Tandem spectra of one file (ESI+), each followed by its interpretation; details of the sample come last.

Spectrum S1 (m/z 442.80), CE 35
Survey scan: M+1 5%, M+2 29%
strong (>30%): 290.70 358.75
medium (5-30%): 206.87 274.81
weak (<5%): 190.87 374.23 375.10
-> Likely inorganic or metal-containing ion. Confidence 0.65. RT 11.1 min.

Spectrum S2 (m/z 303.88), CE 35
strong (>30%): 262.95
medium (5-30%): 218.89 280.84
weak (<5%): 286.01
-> Likely inorganic or metal-containing ion. Confidence 0.65. RT 21.9 min.

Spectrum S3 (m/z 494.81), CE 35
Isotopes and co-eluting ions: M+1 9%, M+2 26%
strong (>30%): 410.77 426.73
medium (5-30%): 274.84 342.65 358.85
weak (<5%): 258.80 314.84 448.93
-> Likely inorganic or metal-containing ion. Confidence 0.65. RT 10.9 min.

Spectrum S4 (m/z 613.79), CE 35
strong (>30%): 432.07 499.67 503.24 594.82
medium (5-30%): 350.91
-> Likely inorganic or metal-containing ion. Confidence 0.65. The spectrum may be mixed. RT 21.9 min.

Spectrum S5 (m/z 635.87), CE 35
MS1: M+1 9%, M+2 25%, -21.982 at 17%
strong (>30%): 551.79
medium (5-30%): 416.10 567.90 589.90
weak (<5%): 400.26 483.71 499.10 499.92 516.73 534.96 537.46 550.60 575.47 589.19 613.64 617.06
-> Likely inorganic or metal-containing ion. Confidence 0.65. RT 11.1 min.

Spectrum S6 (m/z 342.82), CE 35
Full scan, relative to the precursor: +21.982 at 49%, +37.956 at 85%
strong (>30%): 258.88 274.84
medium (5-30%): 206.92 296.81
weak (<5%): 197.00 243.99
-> Likely inorganic or metal-containing ion. Confidence 0.65. RT 11.2 min.

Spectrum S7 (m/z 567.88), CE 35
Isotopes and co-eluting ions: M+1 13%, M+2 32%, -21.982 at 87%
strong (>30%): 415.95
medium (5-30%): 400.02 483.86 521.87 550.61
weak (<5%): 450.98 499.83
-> Likely inorganic or metal-containing ion. Confidence 0.65. RT 11.2 min.

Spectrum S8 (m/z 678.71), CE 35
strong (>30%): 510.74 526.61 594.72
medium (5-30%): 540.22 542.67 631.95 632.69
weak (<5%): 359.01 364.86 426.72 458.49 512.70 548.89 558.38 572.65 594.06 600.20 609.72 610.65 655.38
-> Likely inorganic or metal-containing ion. Confidence 0.65. RT 11.1 min.

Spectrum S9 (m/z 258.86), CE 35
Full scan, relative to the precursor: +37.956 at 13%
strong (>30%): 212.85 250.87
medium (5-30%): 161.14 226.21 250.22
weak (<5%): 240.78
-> Likely inorganic or metal-containing ion. Confidence 0.65. RT 11.2 min.

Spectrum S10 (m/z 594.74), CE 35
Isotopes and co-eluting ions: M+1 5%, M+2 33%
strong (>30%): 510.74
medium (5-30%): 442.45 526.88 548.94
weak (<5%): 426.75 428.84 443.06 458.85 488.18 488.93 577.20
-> Likely inorganic or metal-containing ion. Confidence 0.65. RT 11.1 min.

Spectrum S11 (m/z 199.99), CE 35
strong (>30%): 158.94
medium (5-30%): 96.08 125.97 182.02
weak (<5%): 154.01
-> Likely inorganic or metal-containing ion. Confidence 0.65. The spectrum may be mixed. RT 22.9 min.

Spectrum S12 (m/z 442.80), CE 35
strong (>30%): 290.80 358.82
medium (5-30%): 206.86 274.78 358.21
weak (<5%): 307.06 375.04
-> Likely inorganic or metal-containing ion. Confidence 0.65. RT 11.2 min.

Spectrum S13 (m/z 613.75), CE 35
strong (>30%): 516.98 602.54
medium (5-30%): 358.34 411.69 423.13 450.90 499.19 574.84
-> Likely inorganic or metal-containing ion. Confidence 0.65. The spectrum may be mixed. RT 25.0 min.

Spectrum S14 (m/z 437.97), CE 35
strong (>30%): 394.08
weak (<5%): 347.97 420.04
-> Likely inorganic or metal-containing ion. This scan alone may not settle the call. Confidence 0.78. RT 13.8 min.

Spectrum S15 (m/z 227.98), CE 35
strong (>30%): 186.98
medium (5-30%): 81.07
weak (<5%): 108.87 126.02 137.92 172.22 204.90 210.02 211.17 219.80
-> Likely inorganic or metal-containing ion. Confidence 0.65. RT 22.9 min.

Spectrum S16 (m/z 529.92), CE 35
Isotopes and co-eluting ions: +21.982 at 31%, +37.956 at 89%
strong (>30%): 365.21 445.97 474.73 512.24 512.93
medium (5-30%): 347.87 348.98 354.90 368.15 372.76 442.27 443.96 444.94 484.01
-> Likely inorganic or metal-containing ion. Confidence 0.65. RT 11.2 min.

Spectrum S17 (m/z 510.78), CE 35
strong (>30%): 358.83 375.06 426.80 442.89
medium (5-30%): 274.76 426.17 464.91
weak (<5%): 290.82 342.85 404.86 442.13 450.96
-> Likely inorganic or metal-containing ion. Confidence 0.65. RT 11.0 min.

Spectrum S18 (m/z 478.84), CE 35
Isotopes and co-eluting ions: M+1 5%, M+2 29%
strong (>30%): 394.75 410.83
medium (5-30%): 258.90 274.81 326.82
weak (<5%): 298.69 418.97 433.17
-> Likely inorganic or metal-containing ion. Confidence 0.65. RT 10.9 min.

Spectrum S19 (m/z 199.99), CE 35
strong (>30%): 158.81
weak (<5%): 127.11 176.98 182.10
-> Likely inorganic or metal-containing ion. Confidence 0.65. RT 23.7 min.

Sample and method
Listed for the study as a whole: food metagenome, blank sample
Acquired on: LTQ-FT (Thermo Fisher Scientific)
This injection: organism: food metagenome; food: Liquid milk
Data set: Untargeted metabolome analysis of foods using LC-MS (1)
